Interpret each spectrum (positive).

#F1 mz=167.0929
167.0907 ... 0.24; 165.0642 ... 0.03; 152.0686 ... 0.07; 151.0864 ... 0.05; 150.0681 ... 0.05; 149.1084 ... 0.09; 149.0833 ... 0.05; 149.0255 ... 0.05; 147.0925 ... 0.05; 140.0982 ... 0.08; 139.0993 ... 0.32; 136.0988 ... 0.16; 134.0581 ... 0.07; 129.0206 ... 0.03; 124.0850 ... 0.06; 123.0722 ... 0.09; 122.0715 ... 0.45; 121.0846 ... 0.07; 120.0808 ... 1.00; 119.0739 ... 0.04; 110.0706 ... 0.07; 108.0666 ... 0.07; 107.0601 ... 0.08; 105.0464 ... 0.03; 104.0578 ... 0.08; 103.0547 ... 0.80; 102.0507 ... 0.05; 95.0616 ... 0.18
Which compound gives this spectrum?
Best ion formula, uncertain: C7H11N4O+. This spectrum alone may not be enough to confirm it. Much of the strong signal is not assigned to this ion. Eluted at 0.3 min.

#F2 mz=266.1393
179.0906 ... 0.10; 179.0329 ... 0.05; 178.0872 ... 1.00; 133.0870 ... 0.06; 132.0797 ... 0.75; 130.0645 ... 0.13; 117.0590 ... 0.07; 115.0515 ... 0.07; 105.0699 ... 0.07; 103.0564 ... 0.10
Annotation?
Fragments with one fitting formula: 130.0645 C9H8N+, 105.0699 C8H9+. Eluted at 2.8 min.

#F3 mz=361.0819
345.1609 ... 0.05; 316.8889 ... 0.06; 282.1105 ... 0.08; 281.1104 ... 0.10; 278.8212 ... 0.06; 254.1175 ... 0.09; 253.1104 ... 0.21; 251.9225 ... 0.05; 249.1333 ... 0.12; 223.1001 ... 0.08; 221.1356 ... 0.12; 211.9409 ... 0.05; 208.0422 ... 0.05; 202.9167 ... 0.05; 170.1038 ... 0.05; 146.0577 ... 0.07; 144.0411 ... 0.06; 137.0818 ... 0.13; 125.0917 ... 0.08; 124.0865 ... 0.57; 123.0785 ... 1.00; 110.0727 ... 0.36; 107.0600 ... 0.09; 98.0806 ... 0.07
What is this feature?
Fragments with one fitting formula: 124.0865 C6H10N3+, 107.0600 C6H7N2+. Eluted at 2.9 min.

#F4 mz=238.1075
205.9431 ... 0.02; 192.1003 ... 0.04; 189.8383 ... 0.02; 150.0579 ... 0.03; 146.0985 ... 0.03; 131.0499 ... 0.02; 121.0844 ... 0.11; 120.0810 ... 1.00 = C8H10N+ (C4H6O4 lost); 112.1201 ... 0.02; 103.0526 ... 0.13
What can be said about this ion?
[M+H]+ of C12H15NO4; best candidate, uncertain: N-lactoyl-phenylalanine, CC(O)C(=O)NC(Cc1ccccc1)C(=O)O. This spectrum alone may not be enough to confirm it. Eluted at 3.0 min.
Possible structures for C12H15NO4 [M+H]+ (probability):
  N-lactoyl-phenylalanine, CC(O)C(=O)NC(Cc1ccccc1)C(=O)O 0.50
  something else 0.50

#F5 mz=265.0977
265.0971 ... 0.98 = C16H13N2O2+ (precursor); 249.0981 ... 0.02; 248.0930 ... 0.11; 247.0853 ... 0.45; 237.1084 ... 0.02; 235.0857 ... 0.09 = C15H11N2O+ (CH2O lost); 225.1224 ... 0.02; 220.0959 ... 0.07; 219.0919 ... 0.19 = C15H11N2+ (CH2O2 lost); 213.0733 ... 0.02; 209.1081 ... 0.03; 208.1004 ... 0.03; 207.0901 ... 0.31; 206.0835 ... 1.00 = C14H10N2+•; 186.0717 ... 0.03; 185.0708 ... 0.13 = C11H9N2O+ (C5H4O lost); 182.0836 ... 0.02; 167.0555 ... 0.03; 130.0661 ... 0.02
What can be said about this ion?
Likely Perlolyrine, OCc1ccc(-c2nccc3c2[nH]c2ccccc23)o1 (C16H12N2O2, [M+H]+). Eluted at 3.3 min.
Possible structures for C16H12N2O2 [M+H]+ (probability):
  Perlolyrine, OCc1ccc(-c2nccc3c2[nH]c2ccccc23)o1 0.74
  something else 0.26

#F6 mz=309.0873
309.0870 ... 0.06 = C17H13N2O4+ (precursor); 282.0952 ... 0.03; 281.0930 ... 0.14 = C16H13N2O3+ (CO lost); 264.0856 ... 0.20; 263.0811 ... 1.00 = C16H11N2O2+ (CH2O2 lost); 235.0844 ... 0.11; 234.0812 ... 0.02; 217.0788 ... 0.02; 208.0932 ... 0.03; 207.0904 ... 0.06; 206.0853 ... 0.15; 205.0770 ... 0.04; 180.0821 ... 0.03
Identity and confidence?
Best ion formula, uncertain: C17H13N2O4+. This spectrum alone may not be enough to confirm it. Eluted at 3.9 min.
Possible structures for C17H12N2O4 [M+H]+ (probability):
  Flazin, O=C(O)c1cc2c([nH]c3ccccc32)c(-c2ccc(CO)o2)n1 0.19
  Chaetominedione, O=c1[nH]c(=O)c(-c2ccc(CO)o2)c2[nH]c3ccccc3cc1-2 0.04
  something else 0.77

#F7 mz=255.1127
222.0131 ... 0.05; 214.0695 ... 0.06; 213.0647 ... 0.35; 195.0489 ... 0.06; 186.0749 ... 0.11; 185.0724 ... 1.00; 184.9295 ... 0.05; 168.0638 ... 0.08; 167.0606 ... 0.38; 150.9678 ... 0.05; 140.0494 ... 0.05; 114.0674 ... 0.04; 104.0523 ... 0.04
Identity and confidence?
Best ion formula, uncertain: C15H15N2O2+. May be an in-source fragment. Eluted at 4.1 min.

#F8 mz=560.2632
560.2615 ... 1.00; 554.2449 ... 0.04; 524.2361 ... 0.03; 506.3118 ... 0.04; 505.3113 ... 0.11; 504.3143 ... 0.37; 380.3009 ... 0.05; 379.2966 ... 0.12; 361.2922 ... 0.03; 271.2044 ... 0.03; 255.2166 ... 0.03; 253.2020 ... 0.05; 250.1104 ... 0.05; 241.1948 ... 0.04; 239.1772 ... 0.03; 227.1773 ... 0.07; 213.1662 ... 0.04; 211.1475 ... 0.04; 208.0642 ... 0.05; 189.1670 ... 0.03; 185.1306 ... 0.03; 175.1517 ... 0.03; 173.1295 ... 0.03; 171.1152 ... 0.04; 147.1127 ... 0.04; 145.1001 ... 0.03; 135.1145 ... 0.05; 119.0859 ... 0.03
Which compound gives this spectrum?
Fragments with one fitting formula: 147.1127 C6H15N2O2+, 119.0859 C9H11+. Eluted at 4.3 min.

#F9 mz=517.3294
465.2862 ... 0.36; 464.2825 ... 1.00 = C26H42NO4S+ (2 H2O + NH3 lost); 461.2633 ... 0.08; 399.3187 ... 0.10; 383.2118 ... 0.09; 381.3139 ... 0.09; 356.1615 ... 0.08; 354.1729 ... 0.07; 349.1815 ... 0.07; 340.2742 ... 0.10; 339.2681 ... 0.20 = C24H35O+ (C2H14N2O5S lost); 328.1598 ... 0.11; 256.2145 ... 0.11; 253.1930 ... 0.07; 229.1942 ... 0.11 = C17H25+; 215.1790 ... 0.27 = C16H23+; 213.1665 ... 0.07 = C13H25S+; 211.1448 ... 0.20 = C11H19N2O2+; 208.0642 ... 0.10 = C7H14NO4S+; 199.1470 ... 0.08; 189.1625 ... 0.08; 177.1698 ... 0.09; 175.1508 ... 0.08 = C10H23S+; 161.1308 ... 0.09; 148.0032 ... 0.07; 134.1028 ... 0.08; 126.0204 ... 0.14; 119.0866 ... 0.09
Identity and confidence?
Ion C26H49N2O6S+, likely [M+NH4]+ of C26H45NO6S; structure open. Eluted at 4.7 min.
Possible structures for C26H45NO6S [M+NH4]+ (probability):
  Taurodeoxycholic acid, CC(CCC(=O)NCCS(=O)(=O)O)C1CCC2C3CCC4CC(O)CCC4(C)C3CC(O)C12C 0.28
  CC(CCC(=O)NCCS(=O)(=O)O)C1CCC2C3C(O)CC4C(O)CCCC4(C)C3CCC12C 0.06
  CC(CCC(=O)NCCS(=O)(=O)O)C1CCC2C1C(C)CC1C2C(O)CC2CC(O)CCC21C 0.05
  something else 0.61

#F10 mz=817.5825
391.2804 ... 0.02; 374.2727 ... 0.09; 373.2759 ... 0.42; 356.2661 ... 0.26; 355.2633 ... 1.00 = C24H35O2+; 338.2549 ... 0.03; 337.2589 ... 0.03; 245.1534 ... 0.05 = C16H21O2+; 241.1897 ... 0.02
What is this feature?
Best ion formula, uncertain: C48H81O10+. This spectrum alone may not be enough to confirm it. Eluted at 4.9 min.
Possible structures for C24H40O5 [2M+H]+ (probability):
  cholic acid, CC(CCC(=O)O)C1CCC2C3C(O)CC4CC(O)CCC4(C)C3CC(O)C12C 0.30
  avicholic acid, CC(CCC(=O)O)C1C(O)CC2C3C(O)CC4CC(O)CCC4(C)C3CCC21C 0.04
  1,3,12-Trihydroxycholan-24-oic acid, CC(CCC(=O)O)C1CCC2C3CCC4CC(O)CC(O)C4(C)C3CC(O)C12C 0.03
  Cygnocholic acid, CC(CCC(=O)O)C1CC(O)C2C3C(O)CC4CC(O)CCC4(C)C3CCC12C 0.03
  something else 0.60

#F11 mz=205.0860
194.9697 ... 0.06; 184.9469 ... 0.03; 178.9805 ... 0.03; 167.0315 ... 0.06; 166.9754 ... 0.06; 150.0243 ... 0.10; 149.0233 ... 1.00 = C8H5O3+ (C4H8 lost); 121.0331 ... 0.21; 112.0442 ... 0.04
Identity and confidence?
Best ion formula, uncertain: C12H13O3+. This spectrum alone may not be enough to confirm it. Eluted at 6.3 min.
Possible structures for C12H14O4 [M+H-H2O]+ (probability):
  Monobutyl phthalate, CCCCOC(=O)c1ccccc1C(=O)O 0.30
  something else 0.70

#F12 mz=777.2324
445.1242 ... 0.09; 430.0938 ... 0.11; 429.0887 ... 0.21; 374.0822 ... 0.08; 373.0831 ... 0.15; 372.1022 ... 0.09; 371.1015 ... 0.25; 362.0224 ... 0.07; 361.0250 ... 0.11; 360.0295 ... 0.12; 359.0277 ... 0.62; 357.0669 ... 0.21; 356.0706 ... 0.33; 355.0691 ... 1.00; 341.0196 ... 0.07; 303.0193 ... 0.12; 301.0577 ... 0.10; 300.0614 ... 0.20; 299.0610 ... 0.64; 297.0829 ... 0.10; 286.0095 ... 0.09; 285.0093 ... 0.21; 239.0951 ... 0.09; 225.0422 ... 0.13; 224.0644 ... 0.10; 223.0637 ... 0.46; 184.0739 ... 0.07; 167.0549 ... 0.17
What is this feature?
Likely siloxane background ion. Eluted at 8.9 min.

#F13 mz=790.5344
790.5396 ... 0.08 = C45H77NO8P+ (precursor); 749.4794 ... 0.05; 747.4953 ... 0.11 = C43H72O8P+ (C2H5N lost); 651.5359 ... 0.12 = C43H71O4+ (C2H6NO4P lost); 650.5127 ... 0.10; 649.5189 ... 0.42 = C43H69O4+ (C2H8NO4P lost); 627.5410 ... 0.06; 445.0018 ... 0.05; 443.2494 ... 0.08; 341.3005 ... 0.18; 186.0753 ... 0.09 = C8H12NO4+; 185.0763 ... 0.08; 184.0741 ... 1.00 = C5H15NO4P+; 164.0090 ... 0.26; 145.9980 ... 0.06; 126.0753 ... 0.07; 124.9985 ... 0.09; 119.0834 ... 0.05
What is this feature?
Best ion formula, uncertain: C45H77NO8P+. Eluted at 8.9 min.

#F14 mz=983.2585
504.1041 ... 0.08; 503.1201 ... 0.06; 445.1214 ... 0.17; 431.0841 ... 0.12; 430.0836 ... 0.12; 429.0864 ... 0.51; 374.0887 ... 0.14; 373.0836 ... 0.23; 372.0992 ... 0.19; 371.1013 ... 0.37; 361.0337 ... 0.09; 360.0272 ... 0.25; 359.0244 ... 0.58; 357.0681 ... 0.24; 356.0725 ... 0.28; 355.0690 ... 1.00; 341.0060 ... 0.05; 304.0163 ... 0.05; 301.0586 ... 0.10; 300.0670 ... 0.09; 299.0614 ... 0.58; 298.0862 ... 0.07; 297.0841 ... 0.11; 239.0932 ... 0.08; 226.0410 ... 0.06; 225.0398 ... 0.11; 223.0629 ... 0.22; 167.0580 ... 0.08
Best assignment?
Likely siloxane background ion. Eluted at 11.3 min.

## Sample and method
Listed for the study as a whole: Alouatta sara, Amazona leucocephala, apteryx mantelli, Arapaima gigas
MS platform: maXis
Material: gall bladder
Extract: methanol (100%)
Order: charadriiformes
Method: positive ESI, C18, maXis qTOF
Study: BileAcid - AnimalExtracts 88 positive
Tags: bile acid, animal extract
Accession: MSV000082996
